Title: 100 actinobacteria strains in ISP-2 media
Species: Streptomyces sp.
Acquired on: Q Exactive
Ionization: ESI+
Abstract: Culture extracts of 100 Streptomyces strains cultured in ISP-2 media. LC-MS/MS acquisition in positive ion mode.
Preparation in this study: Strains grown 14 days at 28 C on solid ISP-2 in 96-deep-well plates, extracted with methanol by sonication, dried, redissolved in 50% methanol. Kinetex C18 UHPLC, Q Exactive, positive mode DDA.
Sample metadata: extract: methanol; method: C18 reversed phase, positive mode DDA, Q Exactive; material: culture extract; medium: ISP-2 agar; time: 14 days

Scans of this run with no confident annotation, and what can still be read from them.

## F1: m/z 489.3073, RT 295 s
120.0809 77 C8H10N+
185.1651 22 C10H21N2O+
213.1601 15 C11H21N2O2+
219.1497 25 C13H19N2O+
229.1188 11 C10H17N2O4+
229.1551 14 C11H21N2O3+
233.1653 100 C14H21N2O+
234.1684 7
243.1705 10 C12H23N2O3+
247.1445 17 C14H19N2O2+
249.1238 25 C13H17N2O3+
261.1602 44 C15H21N2O2+
262.1641 5
277.1187 32 C14H17N2O4+
277.1545 6 C15H21N2O3+
342.2030 6 C16H28N3O5+
376.2233 5 C20H30N3O4+
489.3076 5 C26H41N4O5+ (precursor)
Annotation: C26H41N4O5+; most likely C26H40N4O5 as [M+H]+. No structure assigned. Class: Polypeptides. Estimated probability 0.85.

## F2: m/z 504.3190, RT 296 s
120.0808 11 C8H10N+
233.1653 15 C14H21N2O+
243.1132 10 C14H15N2O2+
261.1600 9 C15H21N2O2+
273.1236 11 C15H17N2O3+
311.1758 19 C19H23N2O2+
328.2024 100 C19H26N3O2+
329.2056 10
339.1711 13
356.1977 69 C20H26N3O3+
356.2331 29 C21H30N3O2+
357.2007 8
384.2288 73 C22H30N3O3+
385.2318 10
441.2867 82 C25H37N4O3+ loss of CH5NO2
442.2900 14
469.2818 87 C26H37N4O4+ loss of H2O + NH3
470.2849 15
Annotation: C26H42N5O5+; most likely C26H38N4O5 as [M+NH4]+. No structure assigned. Estimated probability 0.87.

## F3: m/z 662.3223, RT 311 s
120.0810 23 C8H10N+
199.1806 8 C11H23N2O+
211.1445 41 C11H19N2O2+
222.1132 12 C12H16NO3+
227.1759 9 C12H23N2O2+
233.1653 69 C14H21N2O+
239.1393 22 C12H19N2O3+
261.1602 100 C15H21N2O2+
272.0593 9
273.1242 9
289.0859 11
340.2024 10
373.1222 27 C19H21N2O4S+
374.2446 10 C21H32N3O3+
401.1172 24 C20H21N2O5S+
402.1701 30 C17H28N3O6S+
408.1586 8 C19H26N3O5S+
436.1549 10 C20H26N3O6S+
Annotation: C32H48N5O8S+; most likely C32H47N5O8S as [M+H]+. No structure assigned. Class: Carboxylic acids and derivatives. Estimated probability 0.81.

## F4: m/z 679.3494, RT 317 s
120.0809 13 C8H10N+
211.1444 29 C11H19N2O2+
233.1653 48 C14H21N2O+
239.1394 19 C12H19N2O3+
261.1602 100 C15H21N2O2+
262.1639 8
289.0857 12
316.1661 11
340.2027 9
368.1977 10
373.1224 25
374.2446 20 C21H32N3O3+
401.1173 32 C20H21N2O5S+
402.1701 45 C17H28N3O6S+
408.1596 10 C19H26N3O5S+
436.1544 15 C20H26N3O6S+
486.2066 16 C25H32N3O5S+
549.2386 17 C26H37N4O7S+
Annotation: Ion formula probably C32H51N6O8S+. Estimated probability 0.64.

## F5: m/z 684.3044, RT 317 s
123.0807 1
477.2841 1
493.2792 1
503.2645 1
521.2750 6
522.2778 1
523.2915 1
527.2672 1
553.2454 1
555.2623 19 C27H40N4NaO5S+
556.2658 4
596.2886 2
597.2913 1
640.3142 3 C31H47N5NaO6S+ loss of CO2
642.2947 2
656.3090 3 C31H47N5NaO7S+ loss of CO
666.2949 2 C32H45N5NaO7S+ loss of H2O
684.3053 100 C32H47N5NaO8S+ (precursor)
Annotation: Ion formula probably C32H47N5NaO8S+. Estimated probability 0.55.

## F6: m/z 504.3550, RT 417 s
120.0809 10 C8H10N+
123.0806 4
199.1808 18 C11H23N2O+
227.1759 42 C12H23N2O2+
228.1790 3
233.1653 30 C14H21N2O+
234.1690 2
261.1603 100 C15H21N2O2+
262.1638 7
295.2384 3
329.2231 13 C20H29N2O2+
340.2601 8 C18H34N3O3+
374.2446 48 C21H32N3O3+
375.2483 7
407.1028 4
459.3347 3
Annotation: C27H46N5O4+; most likely C27H45N5O4 as [M+H]+. No structure assigned. Estimated probability 0.87.

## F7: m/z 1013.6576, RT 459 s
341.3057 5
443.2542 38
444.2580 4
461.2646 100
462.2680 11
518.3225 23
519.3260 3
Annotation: Tentatively the lipid PE O-19:0 (C24H50NO7P, [2M+Na]+). Another ion of the same compound would help confirm this. Estimated probability 0.70.

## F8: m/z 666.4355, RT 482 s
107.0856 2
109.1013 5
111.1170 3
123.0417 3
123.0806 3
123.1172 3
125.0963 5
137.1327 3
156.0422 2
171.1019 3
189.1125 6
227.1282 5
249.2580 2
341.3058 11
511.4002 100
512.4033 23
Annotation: Low-mass fragments fit 125.0963 C8H13O+, 109.1013 C8H13+. Formula candidates: C40H60NO7+ (94% of fragment height). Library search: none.
